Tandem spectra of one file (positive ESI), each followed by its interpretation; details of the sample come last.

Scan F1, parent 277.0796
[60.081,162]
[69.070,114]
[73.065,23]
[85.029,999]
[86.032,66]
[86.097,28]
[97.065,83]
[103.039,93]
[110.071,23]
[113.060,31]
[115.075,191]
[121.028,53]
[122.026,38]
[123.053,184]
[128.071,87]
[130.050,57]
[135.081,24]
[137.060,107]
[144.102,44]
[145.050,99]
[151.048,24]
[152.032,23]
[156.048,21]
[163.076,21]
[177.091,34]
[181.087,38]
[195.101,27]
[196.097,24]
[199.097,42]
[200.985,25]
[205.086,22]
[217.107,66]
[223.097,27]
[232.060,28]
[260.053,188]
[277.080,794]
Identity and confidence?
[M+Na]+ of C11H14N2O5; a weak lead is Cc1occc1C(=O)NC(CCC(N)=O)C(=O)O or something close to it. Class: Carboxylic acids and derivatives. Confidence 0.51. Elutes at 0.8 min.
Annotated peaks: 60.081: C3H10N+; 69.070: C5H9+; 85.029: C4H5O2+; 97.065: C6H9O+; 103.039: C4H7O3+; 115.075: C6H11O2+; 121.028: C7H5O2+; 123.053: C4H8N2NaO+; 128.071: C6H10NO2+; 130.050: C5H8NO3+; 137.060: C8H9O2+; 145.050: C6H9O4+; 260.053: C11H11NNaO5+ (NH3 lost); 277.080: precursor
Candidates for C11H14N2O5 [M+Na]+, with the chance of each: Cc1occc1C(=O)NC(CCC(N)=O)C(=O)O, p=40%; not listed, p=60%

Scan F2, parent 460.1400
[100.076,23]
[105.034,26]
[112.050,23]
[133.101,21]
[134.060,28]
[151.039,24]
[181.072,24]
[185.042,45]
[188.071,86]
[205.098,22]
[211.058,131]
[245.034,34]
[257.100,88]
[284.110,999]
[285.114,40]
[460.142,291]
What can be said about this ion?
Ion formula probably C17H27NNaO12+. This ion alone may not settle the call. Confidence 0.66. Elutes at 1.2 min.
Annotated peaks: 185.042: C6H10NaO5+; 188.071: C11H10NO2+; 211.058: C8H12NaO5+; 257.100: C10H18NaO6+; 284.110: C11H19NNaO6+; 460.142: precursor

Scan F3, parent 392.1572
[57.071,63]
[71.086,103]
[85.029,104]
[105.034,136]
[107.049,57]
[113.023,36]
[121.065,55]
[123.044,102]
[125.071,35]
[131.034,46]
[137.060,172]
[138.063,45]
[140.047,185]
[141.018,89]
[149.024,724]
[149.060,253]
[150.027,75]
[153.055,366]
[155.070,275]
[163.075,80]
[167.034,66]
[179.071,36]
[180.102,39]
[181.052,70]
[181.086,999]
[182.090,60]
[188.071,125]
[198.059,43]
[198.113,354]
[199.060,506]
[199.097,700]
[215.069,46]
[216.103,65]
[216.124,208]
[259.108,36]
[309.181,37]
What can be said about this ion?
Mass differences fit C6H8O6 to 216.124. Small ions: 85.029 C4H5O2+, 71.086 C5H11+, 57.071 C4H9+. Formula candidates: C16H26NO10+, score 0.18. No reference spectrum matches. Elutes at 1.3 min.

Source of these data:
Organism or sample type: Homo sapiens
Mass spectrometer: Q Exactive
Preparation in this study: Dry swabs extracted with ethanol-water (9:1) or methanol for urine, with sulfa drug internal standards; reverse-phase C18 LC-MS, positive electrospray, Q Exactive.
Clinical group: healthy
Material: urine
Method: C18 positive ESI, Q Exactive
Extract: methanol
Title: Amerindians UrbanizationGradient
